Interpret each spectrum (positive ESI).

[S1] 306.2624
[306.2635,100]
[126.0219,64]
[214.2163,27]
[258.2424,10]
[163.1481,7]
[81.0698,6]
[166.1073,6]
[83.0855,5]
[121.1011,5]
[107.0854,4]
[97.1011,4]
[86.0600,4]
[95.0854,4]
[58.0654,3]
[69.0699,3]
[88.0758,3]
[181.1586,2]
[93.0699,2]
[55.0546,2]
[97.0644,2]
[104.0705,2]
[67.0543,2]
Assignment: Composition C16H36NO4+; not identified further. A better scan would help confirm this. Retention 285 s.

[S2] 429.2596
[429.2595,100] = C21H37N2O7+ (precursor)
[337.1980,52] = C14H29N2O7+ (loss of C7H8)
[115.0366,11]
[411.2897,2]
[121.1016,1]
Assignment: Best ion formula, uncertain: C21H37N2O7+. A better scan would help confirm this. Confidence 0.71. Retention 280 s.

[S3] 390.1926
[247.1690,100] = C16H23O2+ (loss of C2H9NO4S)
[229.1585,75] = C16H21O+ (loss of C2H11NO5S)
[126.0219,45] = C2H8NO3S+
[219.1742,38] = C15H23O+ (loss of C3H9NO5S)
[201.1636,37] = C15H21+ (loss of C3H11NO6S)
[149.0961,34] = C10H13O+
[211.1477,29] = C16H19+ (loss of C2H13NO6S)
[95.0854,18] = C7H11+
[265.1797,18] = C16H25O3+ (loss of C2H7NO3S)
[167.1066,18] = C10H15O2+
[151.1116,17] = C10H15O+
[123.1168,17] = C9H15+
[353.2469,16]
[107.0855,14] = C8H11+
[159.1168,14] = C12H15+
[121.1010,13] = C9H13+
[145.1011,13] = C11H13+
[81.0698,11] = C6H9+
[276.1263,11] = C12H22NO4S+ (loss of C6H10O2)
[119.0853,10] = C9H11+
[109.1012,10] = C8H13+
[335.2366,10]
Assignment: Best ion formula, uncertain: C18H32NO6S+. Confidence 0.54. Retention 273 s.

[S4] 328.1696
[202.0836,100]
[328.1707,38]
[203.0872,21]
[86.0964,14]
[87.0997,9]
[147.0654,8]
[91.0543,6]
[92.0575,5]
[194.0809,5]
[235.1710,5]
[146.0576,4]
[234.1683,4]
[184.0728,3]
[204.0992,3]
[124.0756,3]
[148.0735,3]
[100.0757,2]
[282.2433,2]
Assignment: By mass alone: 91.0543 C7H7+, 86.0964 C5H12N+. No confident formula. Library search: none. Retention 271 s.

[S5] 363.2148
[267.1734,100] = C19H23O+ (loss of C2H8O4)
[309.1844,72] = C21H25O2+ (loss of 3 H2O)
[285.1838,69] = C19H25O2+ (loss of C2H6O3)
[363.2172,53] = C21H31O5+ (precursor)
[297.1852,48] = C20H25O2+ (loss of CH6O3)
[345.2057,44] = C21H29O4+ (loss of H2O)
[327.1931,40]
[180.1015,29]
[69.0337,28] = C4H5O+
[163.1117,25] = C11H15O+
[213.1267,21] = C15H17O+ (loss of C6H14O4)
[81.0699,12] = C6H9+
[95.0854,11] = C7H11+
[121.1013,10] = C9H13+
[326.2134,9]
[107.0857,9] = C8H11+
[119.0857,8] = C9H11+
[189.0904,8] = C12H13O2+ (loss of C9H18O3)
[159.1176,8] = C12H15+
[85.0650,8] = C5H9O+
[267.1416,8]
[161.0970,7]
Assignment: Composition C21H31O5+; not identified further. A better scan would help confirm this. Confidence 0.93. Retention 274 s.

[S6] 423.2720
[243.1378,100]
[369.2418,89] = C24H33O3+ (loss of 3 H2O)
[351.2314,79] = C24H31O2+ (loss of H8O4)
[323.2361,57] = C23H31O+ (loss of CH8O5)
[387.2525,53] = C24H35O4+ (loss of 2 H2O)
[333.2198,41]
[341.2480,37] = C23H33O2+ (loss of CH6O4)
[305.2255,32] = C23H29+ (loss of CH10O6)
[85.0284,25] = C4H5O2+
[247.1689,24] = C16H23O2+ (loss of C8H16O4)
[244.1410,21]
[227.1430,21] = C16H19O+ (loss of C8H20O5)
[211.1477,19] = C16H19+
[229.1584,18] = C16H21O+ (loss of C8H18O5)
[180.1021,17]
[245.1540,16] = C16H21O2+ (loss of C8H18O4)
[315.2101,15]
[145.1013,15] = C11H13+
[60.0811,15]
[197.1321,14] = C15H17+
[261.1487,14] = C16H21O3+ (loss of C8H18O3)
[209.1324,14] = C16H17+
Assignment: C24H39O6+; most likely C24H38O6 as [M+H]+. No structure assigned. Class: Steroids and steroid derivatives. Confidence 0.93. Retention 259 s.
Candidates for C24H38O6 [M+H]+, with the chance of each: CC(CCC(=O)O)C1CCC2C3C(=O)C(O)C4CC(O)CCC4(C)C3CC(O)C12C 0.09; CC(CCC(=O)O)C1CCC2C3C(O)CC4CC(O)CCC4(C)C3C(=O)C(O)C12C 0.08; none of these 0.83

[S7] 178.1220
[105.0698,100] = C8H9+ (loss of C3H7NO)
[122.0964,92] = C8H12N+ (loss of C3H4O)
[178.1225,32] = C11H16NO+ (precursor)
[155.0294,10]
[137.0684,9]
[125.0189,7]
[119.0492,4]
[57.0338,3]
[156.0505,3]
[137.0188,2]
Assignment: [M+H]+ of C11H15NO, probably N-Phenethylpropionamide, CCC(=O)NCCc1ccccc1. Confidence 0.75. Retention 267 s.
Candidates for C11H15NO [M+H]+, with the chance of each: N-Phenethylpropionamide, CCC(=O)NCCc1ccccc1 0.75; none of these 0.25

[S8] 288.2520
[270.2424,100] = C16H32NO2+ (loss of H2O)
[252.2319,73] = C16H30NO+ (loss of 2 H2O)
[288.2532,15] = C16H34NO3+ (precursor)
[97.1011,7] = C7H13+ (loss of C9H21NO3)
[69.0699,7] = C5H9+
[231.1590,7]
[83.0855,6] = C6H11+
[95.0855,6] = C7H11+ (loss of C9H23NO3)
[111.1168,5] = C8H15+ (loss of C8H19NO3)
[81.0699,4] = C6H9+
[109.1013,4] = C8H13+ (loss of C8H21NO3)
[217.1952,4]
[224.1641,3]
[135.1168,3]
[149.1327,3]
[161.1324,3]
[123.1167,3]
[167.1430,2]
[183.1738,2]
Assignment: A weak lead: SPB 16:1;O3, C16H33NO3, [M+H]+. Confidence 0.51. Retention 266 s.

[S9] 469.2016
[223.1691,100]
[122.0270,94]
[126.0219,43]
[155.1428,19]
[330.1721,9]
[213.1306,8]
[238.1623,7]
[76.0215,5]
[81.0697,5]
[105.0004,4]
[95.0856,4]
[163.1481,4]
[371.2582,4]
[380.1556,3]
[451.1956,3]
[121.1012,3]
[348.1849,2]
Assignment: By mass alone: 155.1428 C10H19O+, 81.0697 C6H9+. Candidate ion formulas, none certain: C19H37N2O7S2+ 0.09. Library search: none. Retention 285 s.

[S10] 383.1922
[383.1939,100] = C20H28N2NaO4+ (precursor)
[258.1097,45] = C13H17NNaO3+ (loss of C7H11NO)
[202.0836,16] = C10H13NNaO2+ (loss of C10H15NO2)
[259.1175,10] = C13H18NNaO3+•
[313.1517,7] = C16H22N2NaO3+ (loss of C4H6O)
[215.1277,6] = C11H19O4+ (loss of C9H9N2Na)
[240.0994,5] = C13H15NNaO2+ (loss of C7H13NO2)
[158.0938,5] = C9H13NNa+
[291.1070,4]
[260.1256,4] = C13H19NNaO3+ (loss of C7H9NO)
[325.1513,3] = C17H22N2NaO3+ (loss of C3H6O)
[147.0655,2] = C6H11O4+
[365.1848,2] = C20H26N2NaO3+ (loss of H2O)
[247.1171,2]
[230.1153,2]
[259.0820,1]
Assignment: Best ion formula, uncertain: C20H28N2NaO4+. Confidence 0.76. Retention 269 s.

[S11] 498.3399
[85.0284,100] = C4H5O2+
[498.3419,48] = C27H48NO7+ (precursor)
[60.0810,33] = C3H10N+
[117.0699,18] = C9H9+
[131.0859,15] = C10H11+
[81.0699,14] = C6H9+
[144.1015,14] = C7H14NO2+
[173.1327,12] = C13H17+
[105.0699,11] = C8H9+
[91.0544,11] = C7H7+
[93.0700,11] = C7H9+
[159.1164,11] = C12H15+
[135.0804,11] = C9H11O+
[133.1011,10] = C10H13+
[157.1017,10] = C12H13+
[83.0855,10] = C6H11+
[95.0855,9] = C7H11+
[183.1171,9] = C14H15+
[107.0855,9] = C8H11+
[145.1014,9] = C11H13+
[71.0857,9] = C5H11+
[79.0543,8] = C6H7+
Assignment: Best ion formula, uncertain: C27H48NO7+. Confidence 0.87. Retention 272 s.

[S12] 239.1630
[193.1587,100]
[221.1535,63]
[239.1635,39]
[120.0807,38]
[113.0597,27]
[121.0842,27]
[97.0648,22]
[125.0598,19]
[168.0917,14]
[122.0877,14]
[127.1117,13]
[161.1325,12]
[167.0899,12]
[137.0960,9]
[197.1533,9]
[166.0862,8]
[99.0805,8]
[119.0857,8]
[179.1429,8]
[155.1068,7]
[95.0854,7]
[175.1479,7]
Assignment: Mass differences fit H2O to 221.1535, CH2O2 to 193.1587. By mass alone: 161.1325 C12H17+, 155.1068 C9H15O2+, 137.0960 C9H13O+, 127.1117 C8H15O+, 125.0598 C7H9O2+, 119.0857 C9H11+, 113.0597 C6H9O2+, 99.0805 C6H11O+, 97.0648 C6H9O+, 95.0854 C7H11+. No confident formula. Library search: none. Retention 264 s.

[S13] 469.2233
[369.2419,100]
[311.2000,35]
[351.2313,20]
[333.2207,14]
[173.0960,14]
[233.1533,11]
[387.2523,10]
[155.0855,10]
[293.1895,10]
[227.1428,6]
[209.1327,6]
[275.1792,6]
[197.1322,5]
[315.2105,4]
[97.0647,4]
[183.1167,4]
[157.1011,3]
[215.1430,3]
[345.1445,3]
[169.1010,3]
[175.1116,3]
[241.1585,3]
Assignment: By mass alone: 155.0855 C12H11+. Candidate ion formulas, none certain: C26H34N2O4P+ 0.09. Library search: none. Retention 260 s.

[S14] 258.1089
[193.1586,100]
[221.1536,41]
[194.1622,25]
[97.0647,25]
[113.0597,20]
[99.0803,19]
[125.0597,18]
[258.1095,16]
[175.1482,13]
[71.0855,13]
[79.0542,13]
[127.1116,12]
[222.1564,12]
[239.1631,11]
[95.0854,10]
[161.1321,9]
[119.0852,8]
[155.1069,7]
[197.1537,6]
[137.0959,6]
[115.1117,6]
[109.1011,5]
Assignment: Composition C13H17NNaO3+; not identified further. This ion alone may not settle the call. Much of the strong signal is not assigned to this ion. Retention 264 s.

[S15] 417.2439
[325.1982,100] = C16H30NaO5+ (loss of C3H8O3)
[417.2456,64] = C19H38NaO8+ (precursor)
[115.0365,26] = C3H8NaO3+
Assignment: Best ion formula, uncertain: C19H38NaO8+. Confidence 0.73. Retention 273 s.
Candidates for C19H38O8 [M+Na]+, with the chance of each: CCCCCCCCCCC1(OCC(O)CO)OC(CO)C(O)C(O)C1O 0.09; CCCCCC1(OCC(O)CO)OC(CO)C(O)C(O)C1(O)CCCCC 0.04; none of these 0.87

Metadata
Sample origin: Panthera tigris
Instrument: Q Exactive
Preparation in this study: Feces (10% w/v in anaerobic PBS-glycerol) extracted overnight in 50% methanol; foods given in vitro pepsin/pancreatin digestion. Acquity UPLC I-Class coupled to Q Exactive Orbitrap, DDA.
Extract: 50% methanol
Method: LC-MS/MS, Q Exactive, DDA
Material: feces
Dataset: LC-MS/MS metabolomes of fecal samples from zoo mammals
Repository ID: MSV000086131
